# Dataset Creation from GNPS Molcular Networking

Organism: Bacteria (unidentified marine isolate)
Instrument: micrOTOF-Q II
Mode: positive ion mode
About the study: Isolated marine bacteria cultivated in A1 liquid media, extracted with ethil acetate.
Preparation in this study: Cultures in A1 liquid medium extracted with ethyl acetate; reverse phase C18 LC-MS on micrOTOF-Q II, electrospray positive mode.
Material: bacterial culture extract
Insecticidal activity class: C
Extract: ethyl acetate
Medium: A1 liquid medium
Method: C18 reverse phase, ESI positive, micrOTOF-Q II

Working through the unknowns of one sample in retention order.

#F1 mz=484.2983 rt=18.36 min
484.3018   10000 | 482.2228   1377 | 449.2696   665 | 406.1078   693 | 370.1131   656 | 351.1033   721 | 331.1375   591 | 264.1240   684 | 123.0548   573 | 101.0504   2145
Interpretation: Ion formula probably C27H43NNaO5+. Another ion of the same compound would help confirm this.

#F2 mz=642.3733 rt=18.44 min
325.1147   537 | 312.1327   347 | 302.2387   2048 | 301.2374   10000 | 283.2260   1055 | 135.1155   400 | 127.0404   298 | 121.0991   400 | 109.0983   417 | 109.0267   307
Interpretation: Ion formula probably C29H56NO14+.
Peaks: 283.2260 C17H31O3+; 301.2374 C17H33O4+

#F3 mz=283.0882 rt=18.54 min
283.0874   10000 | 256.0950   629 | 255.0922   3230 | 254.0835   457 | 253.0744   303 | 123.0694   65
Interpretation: Precursor loses CO to 255.0922. Tentative formulas, best first: C18H16ClO+, score 0.55. Top candidate: [M+H]+ of C18H15ClO. Under C18H16ClO+: peaks explained: 255.0922 C17H16Cl+, 253.0744 C17H14Cl+. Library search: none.

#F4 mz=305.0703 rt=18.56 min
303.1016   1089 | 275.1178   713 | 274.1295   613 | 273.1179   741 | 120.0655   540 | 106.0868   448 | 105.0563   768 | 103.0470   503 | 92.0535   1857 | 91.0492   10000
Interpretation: Tentative formulas, best first: C13H13N4O3S+, score 0.43. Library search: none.

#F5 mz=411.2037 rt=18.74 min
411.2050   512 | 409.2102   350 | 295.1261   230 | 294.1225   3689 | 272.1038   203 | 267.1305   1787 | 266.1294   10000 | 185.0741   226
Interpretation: [M+H]+ of C22H26N4O4; probably CC(C)C(NC(=O)C(NC(=O)c1cc2c(cn1)[nH]c1ccccc12)C(C)C)C(=O)O or a near isomer.
Chance of each structure for C22H26N4O4 [M+H]+: CC(C)C(NC(=O)C(NC(=O)c1cc2c(cn1)[nH]c1ccccc12)C(C)C)C(=O)O (73%); other (27%)
Peaks: 266.1294 C16H16N3O+; 294.1225 C17H16N3O2+; 411.2050 C22H27N4O4+ (precursor)

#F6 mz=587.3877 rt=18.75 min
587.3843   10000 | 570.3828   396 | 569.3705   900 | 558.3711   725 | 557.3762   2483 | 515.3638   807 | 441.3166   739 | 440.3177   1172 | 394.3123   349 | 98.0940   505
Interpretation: Precursor loses H2O to 569.3705, CH2O to 557.3762. Formula: undetermined. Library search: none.

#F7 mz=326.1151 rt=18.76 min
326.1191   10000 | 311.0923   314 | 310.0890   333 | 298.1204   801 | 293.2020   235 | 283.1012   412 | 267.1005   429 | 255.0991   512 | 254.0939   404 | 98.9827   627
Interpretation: Precursor loses CO to 298.1204. Formula: undetermined. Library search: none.

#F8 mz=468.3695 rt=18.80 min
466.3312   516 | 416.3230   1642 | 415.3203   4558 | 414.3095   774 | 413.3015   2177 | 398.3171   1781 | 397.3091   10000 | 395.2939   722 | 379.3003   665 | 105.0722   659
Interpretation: [M+NH4]+ of C27H46O5; a weak lead is trihydroxycholestanoic acid, CC(CCCC(C)C1CCC2C3C(O)CC4CC(O)CCC4(C)C3CC(O)C12C)C(=O)O or something close to it. Class: Steroids and steroid derivatives.
Peaks: 379.3003 C27H39O+ (loss of H11NO4); 397.3091 C27H41O2+ (loss of H9NO3); 415.3203 C27H43O3+ (loss of 2 H2O + NH3)

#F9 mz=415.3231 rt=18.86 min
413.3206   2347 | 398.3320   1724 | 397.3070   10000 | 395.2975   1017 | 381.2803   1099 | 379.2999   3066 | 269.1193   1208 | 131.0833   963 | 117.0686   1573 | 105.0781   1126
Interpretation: Ion formula probably C27H43O3+.
Chance of each structure for C27H42O3 [M+H]+: delta7-Dafachronic acid, CC(CCCC(C)C1CCC2C3=CCC4CC(=O)CCC4(C)C3CCC21C)C(=O)O (14%); other (86%)
Peaks: 117.0686 C9H9+; 131.0833 C10H11+; 379.2999 C27H39O+ (loss of 2 H2O); 381.2803 C26H37O2+ (loss of CH6O); 397.3070 C27H41O2+ (loss of H2O)

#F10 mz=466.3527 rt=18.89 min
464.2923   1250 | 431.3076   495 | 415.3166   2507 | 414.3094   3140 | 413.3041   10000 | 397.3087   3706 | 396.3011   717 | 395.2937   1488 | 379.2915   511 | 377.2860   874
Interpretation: Likely formula C27H44O5 ([M+NH4]+, ion C27H48NO5+).
Peaks: 377.2860 C27H37O+ (loss of H11NO4); 395.2937 C27H39O2+ (loss of H9NO3); 413.3041 C27H41O3+ (loss of 2 H2O + NH3)

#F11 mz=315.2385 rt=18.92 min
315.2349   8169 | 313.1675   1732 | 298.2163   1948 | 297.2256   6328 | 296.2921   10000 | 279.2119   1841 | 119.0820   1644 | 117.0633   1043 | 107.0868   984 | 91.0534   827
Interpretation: Precursor loses H2O to 297.2256. Small ions: 107.0868 C8H11+. Formula: undetermined. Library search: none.

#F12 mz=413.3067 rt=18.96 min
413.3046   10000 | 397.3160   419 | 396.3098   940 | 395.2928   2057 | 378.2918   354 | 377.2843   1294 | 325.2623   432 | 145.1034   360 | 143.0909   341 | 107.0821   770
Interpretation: Ion formula probably C27H41O3+.

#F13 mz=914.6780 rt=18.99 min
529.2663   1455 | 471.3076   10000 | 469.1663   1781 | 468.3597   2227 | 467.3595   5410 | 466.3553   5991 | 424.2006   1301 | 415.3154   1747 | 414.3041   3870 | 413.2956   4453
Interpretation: Likely formula C27H44O5 ([2M+NH4]+, ion C54H92NO10+). Another ion of the same compound would help confirm this.
Peaks: 415.3154 C27H43O3+; 468.3597 C34H46N+

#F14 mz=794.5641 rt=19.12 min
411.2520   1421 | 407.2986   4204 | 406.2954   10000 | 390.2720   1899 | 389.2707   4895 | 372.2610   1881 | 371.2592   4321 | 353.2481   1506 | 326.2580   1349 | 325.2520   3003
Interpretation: [2M+NH4]+ of C24H36O4; best candidate, uncertain: 3,12-Diketocholanic acid, CC(CCC(=O)O)C1CCC2C3CCC4CC(=O)CCC4(C)C3CC(=O)C12C. Another ion of the same compound would help confirm this.
Peaks: 325.2520 C23H33O+; 406.2954 C24H40NO4+; 411.2520 C26H35O4+

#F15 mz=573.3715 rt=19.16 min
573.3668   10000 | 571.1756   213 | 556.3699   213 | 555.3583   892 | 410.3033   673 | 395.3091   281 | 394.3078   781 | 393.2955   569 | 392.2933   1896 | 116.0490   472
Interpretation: Precursor loses H2O to 555.3583. Tentative formulas, best first: C29H53N2O9+, score 0.34. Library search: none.

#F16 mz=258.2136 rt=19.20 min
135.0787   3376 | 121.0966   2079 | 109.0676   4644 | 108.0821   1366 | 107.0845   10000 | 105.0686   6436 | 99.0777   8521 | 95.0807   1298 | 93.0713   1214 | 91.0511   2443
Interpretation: Formula: undetermined. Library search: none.

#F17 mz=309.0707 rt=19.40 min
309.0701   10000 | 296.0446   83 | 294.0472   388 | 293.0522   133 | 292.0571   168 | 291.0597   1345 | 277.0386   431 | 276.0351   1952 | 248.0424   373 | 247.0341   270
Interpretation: Precursor loses H2O to 291.0597. Tentative formulas, best first: C13H13N2O7+, score 0.59. Top candidate: [M+H]+ of C13H12N2O7. Under C13H13N2O7+: fragments: 291.0597 C13H11N2O6+, 247.0341 C11H7N2O5+. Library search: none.

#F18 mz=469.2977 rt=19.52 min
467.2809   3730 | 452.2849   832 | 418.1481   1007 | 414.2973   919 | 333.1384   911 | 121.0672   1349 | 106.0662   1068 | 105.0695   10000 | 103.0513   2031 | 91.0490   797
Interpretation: Ion formula probably C27H42NaO5+. Another ion of the same compound would help confirm this.
Peaks: 105.0695 C8H9+

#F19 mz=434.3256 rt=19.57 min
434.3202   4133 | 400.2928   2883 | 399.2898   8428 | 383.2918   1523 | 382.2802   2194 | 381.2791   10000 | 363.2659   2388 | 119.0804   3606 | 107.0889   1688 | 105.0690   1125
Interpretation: Ion formula probably C26H44NO4+.
Peaks: 105.0690 C8H9+; 363.2659 C26H35O+ (loss of H9NO3); 381.2791 C26H37O2+ (loss of 2 H2O + NH3); 399.2898 C26H39O3+ (loss of H2O + NH3); 434.3202 C26H44NO4+ (precursor)

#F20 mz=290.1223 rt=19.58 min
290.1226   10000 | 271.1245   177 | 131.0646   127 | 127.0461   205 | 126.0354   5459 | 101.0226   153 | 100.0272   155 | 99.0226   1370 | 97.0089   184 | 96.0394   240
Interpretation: Ion formula probably C16H20NO2S+.
Peaks: 126.0354 C6H8NS+; 290.1226 C16H20NO2S+ (precursor)

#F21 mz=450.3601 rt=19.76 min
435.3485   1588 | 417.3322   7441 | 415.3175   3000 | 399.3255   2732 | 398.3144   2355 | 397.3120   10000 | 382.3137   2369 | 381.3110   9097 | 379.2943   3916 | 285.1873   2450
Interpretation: Ion formula probably C27H48NO4+.

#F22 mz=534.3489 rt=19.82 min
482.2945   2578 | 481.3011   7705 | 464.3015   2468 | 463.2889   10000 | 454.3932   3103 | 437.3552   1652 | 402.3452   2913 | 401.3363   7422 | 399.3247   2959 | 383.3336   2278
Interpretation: Ion formula probably C27H52NO7S+. This scan alone may not settle the call.
Peaks: 383.3336 C24H47OS+; 399.3247 C24H47O2S+; 463.2889 C27H43O4S+ (loss of H9NO3); 464.3015 C23H46NO6S+ (loss of C4H6O); 481.3011 C27H45O5S+ (loss of 2 H2O + NH3); 482.2945 C26H44NO5S+ (loss of CH8O2)

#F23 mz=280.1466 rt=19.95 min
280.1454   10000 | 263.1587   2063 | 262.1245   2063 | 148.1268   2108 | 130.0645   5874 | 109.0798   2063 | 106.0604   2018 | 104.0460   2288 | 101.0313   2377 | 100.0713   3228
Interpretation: Ion formula probably C17H18N3O+. This scan alone may not settle the call. Much of the strong signal is not assigned to this ion.

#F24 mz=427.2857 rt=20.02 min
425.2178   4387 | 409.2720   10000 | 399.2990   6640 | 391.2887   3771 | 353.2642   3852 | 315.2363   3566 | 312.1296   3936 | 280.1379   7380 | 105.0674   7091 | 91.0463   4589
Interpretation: Precursor loses H2O to 409.2720. Formula: undetermined. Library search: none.

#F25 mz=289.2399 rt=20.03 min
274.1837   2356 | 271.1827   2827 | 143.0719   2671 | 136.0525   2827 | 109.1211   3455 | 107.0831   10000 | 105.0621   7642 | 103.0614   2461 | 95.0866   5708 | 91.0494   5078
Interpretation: Formula: undetermined. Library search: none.

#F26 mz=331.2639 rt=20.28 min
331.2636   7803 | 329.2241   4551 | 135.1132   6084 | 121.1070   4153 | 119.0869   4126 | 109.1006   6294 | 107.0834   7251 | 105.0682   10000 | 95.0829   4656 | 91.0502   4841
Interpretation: Ion formula probably C22H35O2+. Much of the strong signal is not assigned to this ion.

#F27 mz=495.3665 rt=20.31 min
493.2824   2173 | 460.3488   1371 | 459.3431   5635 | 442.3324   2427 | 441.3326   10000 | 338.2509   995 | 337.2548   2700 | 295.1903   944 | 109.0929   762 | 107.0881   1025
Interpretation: Ion formula probably C29H51O6+.
Peaks: 295.1903 C17H27O4+; 337.2548 C17H37O6+; 441.3326 C29H45O3+ (loss of 3 H2O); 459.3431 C29H47O4+ (loss of 2 H2O)

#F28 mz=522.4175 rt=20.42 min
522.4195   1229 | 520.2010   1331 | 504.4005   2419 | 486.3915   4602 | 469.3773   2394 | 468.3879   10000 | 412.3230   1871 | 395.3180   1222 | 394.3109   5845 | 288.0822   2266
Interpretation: Ion formula probably C31H56NO5+.

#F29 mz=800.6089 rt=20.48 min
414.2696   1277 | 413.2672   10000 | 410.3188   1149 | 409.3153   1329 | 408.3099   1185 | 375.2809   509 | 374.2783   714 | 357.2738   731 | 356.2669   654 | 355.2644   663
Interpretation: Ion formula probably C48H82NO8+.
Chance of each structure for C48H78O8 [M+NH4]+: CC(CCC(=O)O)C1CCC2C3C(O)CC4CC(OC(=O)CCC(C)C5CCC6C7C(O)CC8CC(O)CCC8(C)C7CC(O)C56C)CCC4(C)C3CCC12C (31%); CC(CCC(=O)OC1CCC2(C)C(C1)CC(O)C1C2CC(O)C2(C)C(C(C)CCC(=O)O)CCC12)C1CCC2C3C(O)CC4CC(O)CCC4(C)C3CCC12C (11%); CC(CCC(=O)OC1CCC2(C)C(C1)CC(O)C1C2CC(O)C2(C)C(C(C)CCC(=O)O)CCC12)C1CCC2C3CCC4CC(O)CCC4(C)C3CC(O)C12C (8%); other (50%)
Peaks: 355.2644 C24H35O2+; 357.2738 C24H37O2+; 408.3099 C24H42NO4+; 409.3153 C21H45O7+; 413.2672 C26H37O4+

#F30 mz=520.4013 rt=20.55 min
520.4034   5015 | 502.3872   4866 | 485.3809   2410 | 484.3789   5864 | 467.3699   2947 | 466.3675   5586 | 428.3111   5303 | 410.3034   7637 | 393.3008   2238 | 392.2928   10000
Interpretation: Ion formula probably C31H54NO5+.
Peaks: 393.3008 C24H41O4+; 466.3675 C31H48NO2+ (loss of 3 H2O); 467.3699 C28H51O5+ (loss of C3H3N); 484.3789 C31H50NO3+ (loss of 2 H2O); 502.3872 C31H52NO4+ (loss of H2O)
